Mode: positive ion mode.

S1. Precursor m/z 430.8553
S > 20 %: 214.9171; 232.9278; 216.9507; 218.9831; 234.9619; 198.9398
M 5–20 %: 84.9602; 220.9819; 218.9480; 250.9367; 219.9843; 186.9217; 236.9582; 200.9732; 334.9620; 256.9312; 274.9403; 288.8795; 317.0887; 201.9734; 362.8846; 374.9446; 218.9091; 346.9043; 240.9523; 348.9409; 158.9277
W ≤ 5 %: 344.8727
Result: Reads as inorganic or metal-containing ion. (p = 0.80). RT 68 s.

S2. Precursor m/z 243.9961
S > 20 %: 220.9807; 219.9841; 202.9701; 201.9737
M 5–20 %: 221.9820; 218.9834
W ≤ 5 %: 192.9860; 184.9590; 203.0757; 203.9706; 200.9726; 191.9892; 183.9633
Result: Reads as inorganic or metal-containing ion. (p = 0.80). RT 68 s.

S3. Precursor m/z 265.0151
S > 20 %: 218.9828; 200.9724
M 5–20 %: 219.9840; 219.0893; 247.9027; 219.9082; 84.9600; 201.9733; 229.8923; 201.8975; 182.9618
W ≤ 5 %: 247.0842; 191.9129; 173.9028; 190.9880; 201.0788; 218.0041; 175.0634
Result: Reads as inorganic or metal-containing ion. (p = 0.80). RT 68 s.

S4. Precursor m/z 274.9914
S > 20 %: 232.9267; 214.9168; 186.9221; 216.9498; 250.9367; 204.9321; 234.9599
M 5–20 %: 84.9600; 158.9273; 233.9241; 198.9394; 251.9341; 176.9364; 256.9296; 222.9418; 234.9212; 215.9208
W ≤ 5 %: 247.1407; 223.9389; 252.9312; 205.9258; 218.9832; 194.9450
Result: Reads as inorganic or metal-containing ion. (p = 0.80). RT 68 s.

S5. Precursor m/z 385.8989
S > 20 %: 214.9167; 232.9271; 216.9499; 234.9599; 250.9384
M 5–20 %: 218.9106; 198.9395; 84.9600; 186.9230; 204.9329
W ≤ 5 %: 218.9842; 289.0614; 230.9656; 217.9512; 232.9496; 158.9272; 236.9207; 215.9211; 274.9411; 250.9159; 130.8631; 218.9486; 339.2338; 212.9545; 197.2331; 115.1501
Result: Reads as inorganic or metal-containing ion. (p = 0.80). RT 68 s.

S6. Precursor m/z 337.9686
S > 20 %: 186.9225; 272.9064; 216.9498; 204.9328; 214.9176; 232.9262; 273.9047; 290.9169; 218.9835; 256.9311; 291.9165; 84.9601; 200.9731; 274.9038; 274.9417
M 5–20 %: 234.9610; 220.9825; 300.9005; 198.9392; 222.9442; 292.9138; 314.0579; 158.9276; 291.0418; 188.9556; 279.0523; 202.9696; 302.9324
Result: Reads as inorganic or metal-containing ion. (p = 0.80). RT 68 s.

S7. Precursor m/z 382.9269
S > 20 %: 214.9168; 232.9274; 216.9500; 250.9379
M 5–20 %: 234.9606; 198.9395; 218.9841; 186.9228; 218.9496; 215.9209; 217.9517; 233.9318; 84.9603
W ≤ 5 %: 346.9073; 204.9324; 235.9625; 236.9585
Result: Reads as inorganic or metal-containing ion. (p = 0.80). RT 68 s.

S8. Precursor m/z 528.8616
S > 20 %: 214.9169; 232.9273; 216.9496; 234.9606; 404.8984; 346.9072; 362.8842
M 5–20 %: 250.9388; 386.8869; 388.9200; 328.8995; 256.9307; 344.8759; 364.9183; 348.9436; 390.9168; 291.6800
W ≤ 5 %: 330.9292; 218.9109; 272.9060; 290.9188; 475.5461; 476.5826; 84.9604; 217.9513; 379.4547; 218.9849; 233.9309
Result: Reads as inorganic or metal-containing ion. (p = 0.80). RT 69 s.

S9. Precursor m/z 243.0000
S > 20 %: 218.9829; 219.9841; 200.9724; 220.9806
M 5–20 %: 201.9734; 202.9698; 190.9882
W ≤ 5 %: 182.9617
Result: Reads as inorganic or metal-containing ion. (p = 0.80). RT 69 s.

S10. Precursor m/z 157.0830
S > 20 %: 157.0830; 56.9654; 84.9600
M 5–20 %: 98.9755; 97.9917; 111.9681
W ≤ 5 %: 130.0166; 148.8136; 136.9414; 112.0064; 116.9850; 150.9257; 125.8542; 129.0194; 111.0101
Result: Tentative composition C6H14NaO3+. A better scan would help confirm this. Some main peaks are unassigned, so the spectrum may be mixed. RT 70 s.

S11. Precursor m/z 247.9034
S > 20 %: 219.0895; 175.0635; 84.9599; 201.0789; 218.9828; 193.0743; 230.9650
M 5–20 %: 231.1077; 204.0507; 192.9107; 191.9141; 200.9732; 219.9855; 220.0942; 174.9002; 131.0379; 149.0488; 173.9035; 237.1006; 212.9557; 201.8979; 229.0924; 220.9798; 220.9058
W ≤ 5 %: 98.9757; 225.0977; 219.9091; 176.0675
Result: Neutral losses: CH2O2 to 201.8979, C2H2O3 to 173.9035. RT 70 s.

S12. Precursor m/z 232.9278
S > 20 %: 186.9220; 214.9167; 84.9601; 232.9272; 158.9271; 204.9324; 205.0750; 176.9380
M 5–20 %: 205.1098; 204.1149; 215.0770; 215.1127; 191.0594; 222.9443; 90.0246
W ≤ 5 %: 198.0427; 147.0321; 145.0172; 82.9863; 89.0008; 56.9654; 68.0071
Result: Neutral losses: H2O to 214.9167, CO to 204.9324, CH2O2 to 186.9220, C2H2O3 to 158.9271. RT 71 s.

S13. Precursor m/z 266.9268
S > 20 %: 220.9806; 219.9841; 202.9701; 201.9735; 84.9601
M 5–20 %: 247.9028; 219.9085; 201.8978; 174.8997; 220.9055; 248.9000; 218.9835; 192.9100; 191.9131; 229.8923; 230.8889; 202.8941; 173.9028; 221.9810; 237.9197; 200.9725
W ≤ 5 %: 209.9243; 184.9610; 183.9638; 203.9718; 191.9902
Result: Reads as inorganic or metal-containing ion. (p = 0.80). RT 72 s.

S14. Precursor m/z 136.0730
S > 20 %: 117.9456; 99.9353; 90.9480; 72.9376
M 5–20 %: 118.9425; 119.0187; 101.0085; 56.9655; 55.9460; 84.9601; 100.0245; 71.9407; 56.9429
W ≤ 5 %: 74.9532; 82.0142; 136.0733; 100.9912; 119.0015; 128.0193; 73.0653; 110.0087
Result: Ion formula C6H11NNaO+; adduct and structure open. Another ion of the same compound would help confirm this. Some main peaks are unassigned, so the spectrum may be mixed. RT 72 s.

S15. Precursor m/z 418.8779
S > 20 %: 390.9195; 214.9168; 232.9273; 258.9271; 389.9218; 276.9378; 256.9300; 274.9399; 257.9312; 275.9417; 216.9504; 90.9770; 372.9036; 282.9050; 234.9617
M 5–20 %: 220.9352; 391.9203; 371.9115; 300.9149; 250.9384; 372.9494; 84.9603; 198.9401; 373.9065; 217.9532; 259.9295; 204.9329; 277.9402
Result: Reads as inorganic or metal-containing ion. (p = 0.65). RT 72 s.

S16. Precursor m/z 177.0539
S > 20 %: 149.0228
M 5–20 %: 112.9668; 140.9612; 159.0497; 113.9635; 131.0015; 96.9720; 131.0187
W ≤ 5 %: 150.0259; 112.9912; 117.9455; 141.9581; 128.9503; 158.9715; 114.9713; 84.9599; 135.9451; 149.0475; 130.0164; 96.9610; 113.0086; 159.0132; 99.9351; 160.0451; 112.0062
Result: Tentatively Monoethyl phthalate, CCOC(=O)c1ccccc1C(=O)O (C10H10O4, [M+H-H2O]+). (p = 0.60). RT 72 s.
Peak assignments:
  149.0228 C8H5O3+ (loss of C2H4)
Candidates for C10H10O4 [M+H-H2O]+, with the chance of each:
  Monoethyl phthalate, CCOC(=O)c1ccccc1C(=O)O (60%)
  none of these (40%)

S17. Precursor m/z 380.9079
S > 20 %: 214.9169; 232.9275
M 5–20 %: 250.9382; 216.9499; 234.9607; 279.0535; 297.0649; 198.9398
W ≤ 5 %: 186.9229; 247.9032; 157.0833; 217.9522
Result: Reads as inorganic or metal-containing ion. (p = 0.80). RT 73 s.

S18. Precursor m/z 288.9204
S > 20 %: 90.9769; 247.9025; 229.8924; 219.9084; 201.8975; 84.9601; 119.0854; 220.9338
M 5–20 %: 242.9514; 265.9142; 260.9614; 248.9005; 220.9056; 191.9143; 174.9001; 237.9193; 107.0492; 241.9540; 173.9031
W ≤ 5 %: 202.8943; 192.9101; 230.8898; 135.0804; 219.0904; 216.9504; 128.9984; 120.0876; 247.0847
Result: Reads as inorganic or metal-containing ion. (p = 0.65). RT 73 s.

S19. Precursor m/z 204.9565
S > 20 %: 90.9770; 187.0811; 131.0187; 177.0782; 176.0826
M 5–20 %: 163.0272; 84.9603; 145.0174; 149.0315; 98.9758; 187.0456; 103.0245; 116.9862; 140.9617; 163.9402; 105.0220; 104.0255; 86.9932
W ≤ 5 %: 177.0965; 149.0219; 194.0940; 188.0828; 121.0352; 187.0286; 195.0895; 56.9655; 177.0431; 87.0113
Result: Reads as inorganic or metal-containing ion. A better scan would help confirm this. (p = 0.78). RT 73 s.

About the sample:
The study covers: Bacteria, Fungi
MS platform: Q Exactive Plus
Setting: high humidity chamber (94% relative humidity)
Material: building material coupon swab
Study: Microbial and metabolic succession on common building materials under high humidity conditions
Tags: metabolomics, built environment
